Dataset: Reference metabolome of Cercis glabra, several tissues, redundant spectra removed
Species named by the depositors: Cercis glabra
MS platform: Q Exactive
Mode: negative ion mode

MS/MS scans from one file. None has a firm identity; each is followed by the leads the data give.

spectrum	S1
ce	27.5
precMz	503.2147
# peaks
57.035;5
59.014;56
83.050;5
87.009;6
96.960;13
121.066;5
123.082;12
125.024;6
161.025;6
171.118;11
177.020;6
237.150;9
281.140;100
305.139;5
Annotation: Likely CC(C=CC1(O)C2(C)COC1(C)CC(O)C2)=CC(=O)OC1OC(CO)C(O)C(O)C1O or a close isomer (C21H32O10, [M+CH3COO]-). (p = 0.77).
Chance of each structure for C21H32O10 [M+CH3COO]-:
- 30% CC(C=CC1(O)C2(C)COC1(C)CC(O)C2)=CC(=O)OC1OC(CO)C(O)C(O)C1O
- 12% dihydrophaseic acid 4-O-glucoside, CC(C=CC1(O)C2(C)COC1(C)CC(OC1OC(CO)C(O)C(O)C1O)C2)=CC(=O)O
- 3% CC1C2(OC3OC(CO)C(O)C(O)C3O)CC34CC(=O)OC3(CC(O)C4C)C1(C)CO2
- 55% not listed
Peak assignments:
- 57.035 = C3H5O-
- 59.014 = C2H3O2-
- 83.050 = C5H7O-
- 87.009 = C3H3O3-
- 121.066 = C8H9O-
- 123.082 = C8H11O-
- 125.024 = C6H5O3-
- 161.025 = C9H5O3-
- 171.118 = C13H15-
- 177.020 = C9H5O4-
- 237.150 = C14H21O3-
- 281.140 = C15H21O5-
- 305.139 = C17H21O5- loss of C6H14O7

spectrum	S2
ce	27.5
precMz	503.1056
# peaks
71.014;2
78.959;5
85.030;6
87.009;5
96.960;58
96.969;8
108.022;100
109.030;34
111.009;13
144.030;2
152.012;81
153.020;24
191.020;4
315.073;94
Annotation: Small ions: 111.009 C5H3O3-, 109.030 C6H5O2-, 85.030 C4H5O2-. Formula: undetermined. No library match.

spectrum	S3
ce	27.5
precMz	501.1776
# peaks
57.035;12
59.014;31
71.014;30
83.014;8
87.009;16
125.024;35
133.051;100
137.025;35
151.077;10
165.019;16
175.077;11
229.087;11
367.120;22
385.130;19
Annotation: Tentative formulas, best first: C26H29O10- 0.65. Top candidate: [M-H]- of C26H30O10. Assuming C26H29O10-: fragment formulas: 385.130 C21H21O7-, 367.120 C21H19O6-, 229.087 C14H13O3-, 175.077 C11H11O2-, 165.019 C8H5O4-, 151.077 C9H11O2-, 137.025 C7H5O3-, 133.051 C5H9O4-, 125.024 C6H5O3-, 87.009 C3H3O3-, 83.014 C4H3O2-, 71.014 C3H3O2-, 59.014 C2H3O2-, 57.035 C3H5O-. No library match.

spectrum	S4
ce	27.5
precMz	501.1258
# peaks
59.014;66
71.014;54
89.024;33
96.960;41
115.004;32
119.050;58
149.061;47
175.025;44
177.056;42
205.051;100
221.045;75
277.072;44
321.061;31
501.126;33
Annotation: Likely O=C(O)CC(c1ccc(O)cc1)C1(O)C(=O)OC2C(O)COC21OC1OC(CO)C(O)C(O)C1O or a close isomer (C21H26O14, [M-H]-). (p = 0.70).
Peak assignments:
- 59.014 = C2H3O2-
- 71.014 = C3H3O2-
- 89.024 = C3H5O3-
- 115.004 = C4H3O4-
- 119.050 = C8H7O-
- 149.061 = C9H9O2-
- 175.025 = C6H7O6-
- 177.056 = C10H9O3-
- 205.051 = C11H9O4-
- 221.045 = C11H9O5-
- 277.072 = C14H13O6-
- 321.061 = C15H13O8- loss of C6H12O6
- 501.126 = precursor

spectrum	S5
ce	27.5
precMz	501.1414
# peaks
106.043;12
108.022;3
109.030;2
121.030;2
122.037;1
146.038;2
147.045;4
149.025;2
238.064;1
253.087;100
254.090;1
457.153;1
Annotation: Tentative formulas, best first: C25H25O11- 0.72. Top candidate: [M-H]- of C25H26O11. Assuming C25H25O11-: assigned ions: 253.087 C16H13O3-, 147.045 C9H7O2-. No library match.

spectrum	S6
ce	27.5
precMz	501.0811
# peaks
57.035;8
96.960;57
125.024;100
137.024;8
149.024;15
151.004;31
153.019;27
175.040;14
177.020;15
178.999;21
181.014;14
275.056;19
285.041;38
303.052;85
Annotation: Likely Taxifolin 7-glucoside, O=C1c2c(O)cc(OC3OC(CO)C(O)C(O)C3O)cc2OC(c2ccc(O)c(O)c2)C1O or a close isomer (C21H22O12, [M+Cl]-). Likely class: Flavonoids. (p = 0.75).
Chance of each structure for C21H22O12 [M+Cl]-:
- 43% Taxifolin 7-glucoside, O=C1c2c(O)cc(OC3OC(CO)C(O)C(O)C3O)cc2OC(c2ccc(O)c(O)c2)C1O
- 57% not listed
Peak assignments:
- 57.035 = C3H5O-
- 125.024 = C6H5O3-
- 137.024 = C7H5O3-
- 149.024 = C8H5O3-
- 153.019 = C7H5O4-
- 175.040 = C10H7O3-
- 177.020 = C9H5O4-
- 181.014 = C8H5O5-
- 275.056 = C14H11O6-
- 285.041 = C15H9O6-
- 303.052 = C15H11O7- loss of C6H11ClO5

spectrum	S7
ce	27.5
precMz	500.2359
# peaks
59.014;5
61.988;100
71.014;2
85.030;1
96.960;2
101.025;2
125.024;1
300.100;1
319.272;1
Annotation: Small ions: 59.014 C2H3O2-. Tentative formulas, best first: C20H38NO13- 0.50. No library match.

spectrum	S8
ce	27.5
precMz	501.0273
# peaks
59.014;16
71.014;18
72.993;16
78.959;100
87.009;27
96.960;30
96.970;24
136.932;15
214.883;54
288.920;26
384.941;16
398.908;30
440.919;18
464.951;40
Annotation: Likely inorganic or metal-containing ion. (p = 0.65)

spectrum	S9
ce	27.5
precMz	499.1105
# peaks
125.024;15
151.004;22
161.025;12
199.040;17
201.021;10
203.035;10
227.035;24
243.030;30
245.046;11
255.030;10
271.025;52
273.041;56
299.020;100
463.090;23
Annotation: Precursor loses 2 H2O to 463.090. Small ions: 125.024 C6H5O3-. Formula: undetermined. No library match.

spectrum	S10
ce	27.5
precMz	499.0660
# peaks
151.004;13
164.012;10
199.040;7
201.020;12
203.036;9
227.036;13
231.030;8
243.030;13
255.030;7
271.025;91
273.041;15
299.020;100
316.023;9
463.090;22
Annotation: Best ion formula, uncertain: C21H20ClO12-. (p = 0.87).
Peak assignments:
- 199.040 = C12H7O3-
- 203.036 = C11H7O4-
- 227.036 = C13H7O4-
- 231.030 = C12H7O5-
- 243.030 = C13H7O5-
- 273.041 = C14H9O6-
- 463.090 = C21H19O12- loss of HCl

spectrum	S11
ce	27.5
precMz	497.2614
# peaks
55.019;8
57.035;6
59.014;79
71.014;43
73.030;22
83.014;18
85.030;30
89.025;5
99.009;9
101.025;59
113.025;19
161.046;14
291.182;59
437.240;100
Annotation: Ion C22H41O12-, likely [M+CH3COO]- of C20H38O10; structure open. Likely class: Fatty Acyls. (p = 0.76).
Chance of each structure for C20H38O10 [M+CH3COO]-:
- 9% CCCCCCCCOC1OC(COC2OC(C)C(O)C(O)C2O)C(O)C(O)C1O
- 5% CCC(CCOC1OC(COC2OC(C)C(O)C(O)C2O)C(O)C(O)C1O)C(C)C (in silico)
- 4% CCCCCCCCOC1OC(CO)C(O)C(OC2OC(C)C(O)C(O)C2O)C1O
- 4% CCCCCCCCOC1OC(CO)C(OC2OC(C)C(O)C(O)C2O)C(O)C1O
- 78% not listed
Peak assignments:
- 55.019 = C3H3O-
- 57.035 = C3H5O-
- 59.014 = C2H3O2-
- 71.014 = C3H3O2-
- 73.030 = C3H5O2-
- 83.014 = C4H3O2-
- 85.030 = C4H5O2-
- 89.025 = C3H5O3-
- 99.009 = C4H3O3-
- 101.025 = C4H5O3-
- 113.025 = C5H5O3-
- 161.046 = C6H9O5-
- 291.182 = C14H27O6-
- 437.240 = C20H37O10- loss of C2H4O2

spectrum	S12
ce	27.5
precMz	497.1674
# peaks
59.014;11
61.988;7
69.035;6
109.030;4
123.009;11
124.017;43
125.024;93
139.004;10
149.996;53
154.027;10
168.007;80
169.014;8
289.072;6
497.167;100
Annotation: Likely cypellocarpin A, CC(C)(O)C1CC=C(C(=O)OCC2OC(Oc3cc(C(=O)O)cc(O)c3O)C(O)C(O)C2O)CC1 or a close isomer (C23H30O12, [M-H]-). (p = 0.79).
Peak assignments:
- 59.014 = C2H3O2-
- 69.035 = C4H5O-
- 124.017 = C6H4O3-•
- 125.024 = C6H5O3-
- 154.027 = C7H6O4-•
- 168.007 = C7H4O5-•
- 169.014 = C7H5O5-
- 289.072 = C15H13O6-
- 497.167 = precursor

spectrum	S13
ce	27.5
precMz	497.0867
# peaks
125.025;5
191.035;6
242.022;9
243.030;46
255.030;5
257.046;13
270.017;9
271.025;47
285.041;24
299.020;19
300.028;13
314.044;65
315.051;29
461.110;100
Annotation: Tentatively isorhamnetin 3-O-rhamnoside, COc1cc(-c2oc3cc(O)cc(O)c3c(=O)c2OC2OC(C)C(O)C(O)C2O)ccc1O or a related isomer (C22H22O11, [M+Cl]-). Likely class: Flavonoids. (p = 0.52).
Peak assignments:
- 125.025 = C6H5O3-
- 191.035 = C10H7O4-
- 243.030 = C13H7O5-
- 257.046 = C14H9O5-
- 285.041 = C15H9O6-
- 300.028 = C15H8O7-•
- 314.044 = C16H10O7-•
- 315.051 = C16H11O7- loss of C6H11ClO4
- 461.110 = C22H21O11- loss of HCl

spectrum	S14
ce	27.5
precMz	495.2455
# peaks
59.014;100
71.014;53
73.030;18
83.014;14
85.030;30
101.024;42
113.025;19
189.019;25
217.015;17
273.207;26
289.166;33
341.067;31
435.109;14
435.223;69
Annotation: Ion C22H39O12-, likely [M+CH3COO]- of C20H36O10; structure open. (p = 0.78).
Chance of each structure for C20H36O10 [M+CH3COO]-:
- 24% C=CC(CCCCC)OC1OC(COC2OC(C)C(O)C(O)C2O)C(O)C(O)C1O
- 76% not listed
Peak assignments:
- 59.014 = C2H3O2-
- 71.014 = C3H3O2-
- 73.030 = C3H5O2-
- 83.014 = C4H3O2-
- 85.030 = C4H5O2-
- 101.024 = C4H5O3-
- 113.025 = C5H5O3-
- 273.207 = C15H29O4-
- 289.166 = C14H25O6-
- 435.223 = C20H35O10- loss of C2H4O2

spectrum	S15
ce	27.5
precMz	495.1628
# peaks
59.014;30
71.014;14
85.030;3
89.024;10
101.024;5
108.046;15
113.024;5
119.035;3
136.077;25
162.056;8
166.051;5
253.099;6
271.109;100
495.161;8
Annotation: Ion C22H27N2O11-, likely [M-H]- of C22H28N2O11; structure open. (p = 0.81).
Peak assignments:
- 59.014 = C2H3O2-
- 71.014 = C3H3O2-
- 89.024 = C3H5O3-
- 101.024 = C4H5O3-
- 108.046 = C6H6NO-
- 113.024 = C5H5O3-
- 136.077 = C8H10NO-
- 162.056 = C9H8NO2-
- 166.051 = C8H8NO3-
- 253.099 = C15H13N2O2-
- 271.109 = C15H15N2O3-
- 495.161 = precursor
